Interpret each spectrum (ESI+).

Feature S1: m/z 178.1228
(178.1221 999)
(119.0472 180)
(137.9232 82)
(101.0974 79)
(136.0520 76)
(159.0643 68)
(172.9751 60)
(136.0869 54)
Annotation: Tentative composition C11H16NO+. RT 720 s.

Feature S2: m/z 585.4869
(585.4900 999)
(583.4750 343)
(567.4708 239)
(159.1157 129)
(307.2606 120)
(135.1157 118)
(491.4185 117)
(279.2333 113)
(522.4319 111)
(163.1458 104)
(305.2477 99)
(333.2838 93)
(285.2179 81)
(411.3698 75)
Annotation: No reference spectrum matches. Formula: undetermined. Small ions: 159.1157 C12H15+, 135.1157 C10H15+. RT 728 s.

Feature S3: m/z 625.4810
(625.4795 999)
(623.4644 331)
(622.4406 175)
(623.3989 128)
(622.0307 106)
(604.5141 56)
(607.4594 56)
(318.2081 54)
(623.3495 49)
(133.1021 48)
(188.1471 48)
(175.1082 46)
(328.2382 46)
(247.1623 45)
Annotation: Tentative composition C40H65O5+. A better scan would help confirm this. RT 727 s.

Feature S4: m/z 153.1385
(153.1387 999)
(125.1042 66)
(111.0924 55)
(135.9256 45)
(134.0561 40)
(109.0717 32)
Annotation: The ion is C9H17N2+. RT 720 s.

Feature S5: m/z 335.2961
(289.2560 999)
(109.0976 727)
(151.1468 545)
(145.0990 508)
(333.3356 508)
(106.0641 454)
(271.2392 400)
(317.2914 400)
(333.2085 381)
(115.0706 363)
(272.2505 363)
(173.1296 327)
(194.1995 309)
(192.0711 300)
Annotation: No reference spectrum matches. Formula: undetermined. Small ions: 106.0641 C7H8N+. RT 718 s.

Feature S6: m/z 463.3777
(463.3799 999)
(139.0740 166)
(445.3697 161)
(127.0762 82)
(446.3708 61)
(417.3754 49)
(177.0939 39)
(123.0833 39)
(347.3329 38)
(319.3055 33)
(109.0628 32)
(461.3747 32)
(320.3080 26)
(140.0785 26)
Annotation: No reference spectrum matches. Formula: undetermined. RT 714 s.

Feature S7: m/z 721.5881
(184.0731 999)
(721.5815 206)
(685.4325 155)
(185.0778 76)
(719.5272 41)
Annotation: Likely formula C39H81N2O7P ([M+H]+, ion C39H82N2O7P+). A better scan would help confirm this. RT 719 s.
Fragment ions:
  184.0731 = C5H15NO4P+
  721.5815 = C39H82N2O7P+ (precursor)

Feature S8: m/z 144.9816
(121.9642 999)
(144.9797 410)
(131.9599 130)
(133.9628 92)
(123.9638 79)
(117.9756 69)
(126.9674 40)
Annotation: Likely inorganic or metal-containing ion. RT 718 s.

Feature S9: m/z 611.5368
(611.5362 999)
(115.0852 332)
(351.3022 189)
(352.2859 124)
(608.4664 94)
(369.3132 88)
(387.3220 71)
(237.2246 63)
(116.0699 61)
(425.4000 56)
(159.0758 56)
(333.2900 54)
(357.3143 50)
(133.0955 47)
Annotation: The ion is C36H71N2O5+. A better scan would help confirm this. RT 715 s.

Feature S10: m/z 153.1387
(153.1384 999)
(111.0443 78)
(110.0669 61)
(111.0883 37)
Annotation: Tentative composition C9H17N2+. RT 717 s.

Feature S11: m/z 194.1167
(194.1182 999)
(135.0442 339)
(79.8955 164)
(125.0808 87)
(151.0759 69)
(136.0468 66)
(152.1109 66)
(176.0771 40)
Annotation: The ion is C11H16NO2+. A better scan would help confirm this. RT 721 s.

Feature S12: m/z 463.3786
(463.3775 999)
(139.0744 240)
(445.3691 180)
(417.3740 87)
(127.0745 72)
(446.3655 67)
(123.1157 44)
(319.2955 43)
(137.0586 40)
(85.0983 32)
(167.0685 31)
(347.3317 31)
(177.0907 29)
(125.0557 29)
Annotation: Tentative composition C29H51O4+. RT 715 s.

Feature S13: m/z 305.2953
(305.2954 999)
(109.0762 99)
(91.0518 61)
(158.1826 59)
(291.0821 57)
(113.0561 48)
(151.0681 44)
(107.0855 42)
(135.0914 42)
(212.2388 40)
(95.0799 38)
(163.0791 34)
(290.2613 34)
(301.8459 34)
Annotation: Tentative composition C20H37N2+. RT 728 s.

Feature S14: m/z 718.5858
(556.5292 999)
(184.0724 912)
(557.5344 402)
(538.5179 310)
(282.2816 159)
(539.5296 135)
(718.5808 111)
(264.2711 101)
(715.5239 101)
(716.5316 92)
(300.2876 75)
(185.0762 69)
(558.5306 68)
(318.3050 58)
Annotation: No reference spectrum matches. Candidate ion formulas, none certain: C39H81N3O6P+, score 0.15. Neutral losses: C6H10O5 to 556.5292, C6H12O6 to 538.5179. RT 726 s.

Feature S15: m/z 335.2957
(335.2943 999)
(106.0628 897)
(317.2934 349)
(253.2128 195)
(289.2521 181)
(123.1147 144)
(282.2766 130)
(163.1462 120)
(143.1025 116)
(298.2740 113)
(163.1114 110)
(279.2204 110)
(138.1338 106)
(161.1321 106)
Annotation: Tentative composition C22H39O2+. A better scan would help confirm this. Some main peaks are unassigned, so the spectrum may be mixed. RT 720 s.

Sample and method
Organism: Mus musculus
MS platform: maXis
Treatment: high-fat diet
Time: 11 months
Antibiotics: none
Health: NASH, HCC, no IgA
Strain: C57Bl/6
Method: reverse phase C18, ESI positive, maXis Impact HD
Genotype: Iga knockout
Material: feces
Extract: ethanol-water (9:1)
Dataset: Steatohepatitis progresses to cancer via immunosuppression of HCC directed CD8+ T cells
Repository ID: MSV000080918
